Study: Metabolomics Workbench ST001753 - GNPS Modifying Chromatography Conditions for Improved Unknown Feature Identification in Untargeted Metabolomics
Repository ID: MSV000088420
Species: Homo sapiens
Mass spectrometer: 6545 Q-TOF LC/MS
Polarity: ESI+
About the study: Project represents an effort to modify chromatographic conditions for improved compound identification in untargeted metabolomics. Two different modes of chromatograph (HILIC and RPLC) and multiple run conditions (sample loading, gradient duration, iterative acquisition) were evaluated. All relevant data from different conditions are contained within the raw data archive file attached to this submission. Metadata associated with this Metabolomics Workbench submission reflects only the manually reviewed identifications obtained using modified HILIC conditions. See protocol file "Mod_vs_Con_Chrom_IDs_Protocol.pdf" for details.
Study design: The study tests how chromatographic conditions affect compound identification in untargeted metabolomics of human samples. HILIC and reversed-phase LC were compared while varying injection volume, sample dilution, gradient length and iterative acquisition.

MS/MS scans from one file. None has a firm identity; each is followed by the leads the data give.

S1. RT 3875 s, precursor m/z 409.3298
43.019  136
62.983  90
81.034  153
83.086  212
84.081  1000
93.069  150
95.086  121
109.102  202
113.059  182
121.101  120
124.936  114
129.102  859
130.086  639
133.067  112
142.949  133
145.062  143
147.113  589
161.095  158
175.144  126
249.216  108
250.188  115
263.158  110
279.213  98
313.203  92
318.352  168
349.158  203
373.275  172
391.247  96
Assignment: Low-mass fragments fit 121.101 C9H13+, 109.102 C8H13+, 95.086 C7H11+, 93.069 C7H9+, 84.081 C5H10N+, 83.086 C6H11+, 81.034 C5H5O+. Possible markers: 84.081 (lysine or pipecolate immonium).

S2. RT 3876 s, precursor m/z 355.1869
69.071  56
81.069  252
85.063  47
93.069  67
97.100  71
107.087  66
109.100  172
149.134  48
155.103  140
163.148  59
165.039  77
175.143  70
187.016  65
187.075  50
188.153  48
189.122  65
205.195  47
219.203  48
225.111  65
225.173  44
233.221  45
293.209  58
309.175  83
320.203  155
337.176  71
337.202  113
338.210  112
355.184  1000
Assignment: Losses from the precursor: H2O to 337.176. Low-mass fragments fit 163.148 C12H19+, 109.100 C8H13+, 97.100 C7H13+, 93.069 C7H9+, 81.069 C6H9+.

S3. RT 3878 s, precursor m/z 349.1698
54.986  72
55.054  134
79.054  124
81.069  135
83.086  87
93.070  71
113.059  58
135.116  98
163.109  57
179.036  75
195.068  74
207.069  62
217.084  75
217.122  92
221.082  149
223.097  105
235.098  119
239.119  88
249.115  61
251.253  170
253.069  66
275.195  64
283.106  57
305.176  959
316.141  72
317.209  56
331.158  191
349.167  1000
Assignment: Low-mass fragments fit 135.116 C10H15+, 93.070 C7H9+, 81.069 C6H9+, 79.054 C6H7+, 55.054 C4H7+.

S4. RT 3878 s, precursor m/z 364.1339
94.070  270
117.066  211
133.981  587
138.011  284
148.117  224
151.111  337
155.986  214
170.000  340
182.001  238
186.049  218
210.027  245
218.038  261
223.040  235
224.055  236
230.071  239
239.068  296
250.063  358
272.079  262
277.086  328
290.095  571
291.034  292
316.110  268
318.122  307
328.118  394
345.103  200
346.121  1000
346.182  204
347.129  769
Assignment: Unassigned.

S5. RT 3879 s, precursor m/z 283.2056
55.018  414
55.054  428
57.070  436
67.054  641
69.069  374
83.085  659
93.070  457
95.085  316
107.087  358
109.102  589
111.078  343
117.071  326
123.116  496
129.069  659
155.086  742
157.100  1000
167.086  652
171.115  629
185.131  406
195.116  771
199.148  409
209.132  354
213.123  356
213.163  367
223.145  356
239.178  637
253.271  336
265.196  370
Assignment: Losses from the precursor: H2O to 265.196. Ranked ion formulas (unconfirmed): C20H27O+ (86% of fragment height). If C20H27O+: assigned ions: 239.178 C18H23+, 213.163 C16H21+, 209.132 C16H17+, 199.148 C15H19+, 195.116 C15H15+, 185.131 C14H17+, 167.086 C13H11+, 157.100 C12H13+, 155.086 C12H11+, 129.069 C10H9+, 123.116 C9H15+, 117.071 C9H9+, 109.102 C8H13+, 95.085 C7H11+, 93.070 C7H9+, 83.085 C6H11+, 69.069 C5H9+, 67.054 C5H7+, 57.070 C4H9+, 55.054 C4H7+, 55.018 C3H3O+.

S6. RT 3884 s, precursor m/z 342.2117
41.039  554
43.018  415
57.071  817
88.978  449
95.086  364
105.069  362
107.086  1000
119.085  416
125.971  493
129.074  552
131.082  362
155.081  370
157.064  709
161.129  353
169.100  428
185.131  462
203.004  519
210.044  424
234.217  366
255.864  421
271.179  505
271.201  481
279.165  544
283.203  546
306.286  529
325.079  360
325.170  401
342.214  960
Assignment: Low-mass fragments fit 161.129 C7H17N2O2+, 155.081 C7H11N2O2+, 119.085 C9H11+, 107.086 C8H11+, 105.069 C8H9+, 95.086 C7H11+, 43.018 C2H3O+, 41.039 C3H5+.

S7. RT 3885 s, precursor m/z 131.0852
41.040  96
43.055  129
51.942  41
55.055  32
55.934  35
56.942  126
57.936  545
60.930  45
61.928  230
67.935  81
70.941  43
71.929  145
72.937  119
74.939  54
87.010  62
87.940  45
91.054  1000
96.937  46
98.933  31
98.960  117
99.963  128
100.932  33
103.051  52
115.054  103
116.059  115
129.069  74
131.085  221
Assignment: Best ion formula, uncertain: C10H11+. This spectrum alone may not be enough to confirm it. Much of the strong signal is not assigned to this ion.

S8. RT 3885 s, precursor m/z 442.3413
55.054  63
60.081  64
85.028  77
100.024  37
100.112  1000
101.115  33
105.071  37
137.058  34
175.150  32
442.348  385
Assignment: Low-mass fragments fit 100.112 C6H14N+, 85.028 C4H5O2+, 60.081 C3H10N+, 55.054 C4H7+. Ranked ion formulas (unconfirmed): C27H44N3O2+ (69% of fragment height).

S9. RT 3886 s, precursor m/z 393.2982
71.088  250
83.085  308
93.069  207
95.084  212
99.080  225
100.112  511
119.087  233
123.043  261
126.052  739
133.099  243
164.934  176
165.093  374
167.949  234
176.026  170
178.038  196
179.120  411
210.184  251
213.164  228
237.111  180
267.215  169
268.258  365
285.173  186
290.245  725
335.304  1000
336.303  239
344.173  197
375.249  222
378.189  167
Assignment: Low-mass fragments fit 100.112 C6H14N+, 93.069 C7H9+, 83.085 C6H11+.

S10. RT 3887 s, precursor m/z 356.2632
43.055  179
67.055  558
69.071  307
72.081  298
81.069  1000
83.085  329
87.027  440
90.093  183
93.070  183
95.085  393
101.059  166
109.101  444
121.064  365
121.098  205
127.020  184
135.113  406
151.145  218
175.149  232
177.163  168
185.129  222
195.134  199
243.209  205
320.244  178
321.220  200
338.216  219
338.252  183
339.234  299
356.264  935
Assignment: Low-mass fragments fit 109.101 C8H13+, 95.085 C7H11+, 93.070 C7H9+, 83.085 C6H11+, 81.069 C6H9+, 72.081 C4H10N+, 67.055 C5H7+, 43.055 C3H7+.

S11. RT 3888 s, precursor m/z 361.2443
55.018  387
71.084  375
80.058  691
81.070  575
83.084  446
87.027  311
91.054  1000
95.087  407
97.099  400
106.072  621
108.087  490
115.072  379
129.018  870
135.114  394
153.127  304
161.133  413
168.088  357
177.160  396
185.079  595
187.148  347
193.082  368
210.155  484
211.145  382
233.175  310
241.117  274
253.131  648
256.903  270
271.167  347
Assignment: Low-mass fragments fit 161.133 C12H17+, 153.127 C10H17O+, 91.054 C7H7+, 81.070 C6H9+, 55.018 C3H3O+. Possible markers: 91.054 (benzyl or tropylium).

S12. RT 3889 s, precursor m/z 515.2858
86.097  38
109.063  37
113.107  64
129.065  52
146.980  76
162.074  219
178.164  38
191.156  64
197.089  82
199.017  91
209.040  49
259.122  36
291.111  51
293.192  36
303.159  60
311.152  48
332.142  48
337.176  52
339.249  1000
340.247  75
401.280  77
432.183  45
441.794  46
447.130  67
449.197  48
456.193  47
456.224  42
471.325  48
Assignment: Low-mass fragments fit 129.065 C5H9N2O2+, 113.107 C6H13N2+.

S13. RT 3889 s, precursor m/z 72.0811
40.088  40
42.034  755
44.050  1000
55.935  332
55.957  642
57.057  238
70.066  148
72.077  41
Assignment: Best ion formula, uncertain: C4H10N+.
Assigned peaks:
- 44.050 = C2H6N+
- 42.034 = C2H4N+

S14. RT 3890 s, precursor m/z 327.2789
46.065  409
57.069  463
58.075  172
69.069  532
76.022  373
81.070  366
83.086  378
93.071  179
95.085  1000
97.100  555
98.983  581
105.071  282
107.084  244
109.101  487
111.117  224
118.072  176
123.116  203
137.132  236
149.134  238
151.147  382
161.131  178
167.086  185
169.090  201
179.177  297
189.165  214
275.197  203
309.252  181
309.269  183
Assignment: Losses from the precursor: H2O to 309.269. Low-mass fragments fit 137.132 C10H17+, 111.117 C8H15+, 109.101 C8H13+, 95.085 C7H11+, 83.086 C6H11+, 81.070 C6H9+, 69.069 C5H9+, 57.069 C4H9+, 46.065 C2H8N+.

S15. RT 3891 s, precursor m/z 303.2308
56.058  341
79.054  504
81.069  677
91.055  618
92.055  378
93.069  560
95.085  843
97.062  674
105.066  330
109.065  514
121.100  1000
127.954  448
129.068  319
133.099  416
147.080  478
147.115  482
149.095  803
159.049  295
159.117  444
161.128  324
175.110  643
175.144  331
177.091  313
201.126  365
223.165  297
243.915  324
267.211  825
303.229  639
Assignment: Losses from the precursor: 2 H2O to 267.211. Ranked ion formulas (unconfirmed): C20H31O2+ (42% of fragment height). If C20H31O2+: assigned ions: 267.211 C20H27+, 201.126 C14H17O+, 177.091 C11H13O2+, 159.117 C12H15+, 147.080 C10H11O+, 121.100 C9H13+, 109.065 C7H9O+, 95.085 C7H11+, 93.069 C7H9+, 91.055 C7H7+, 79.054 C6H7+.
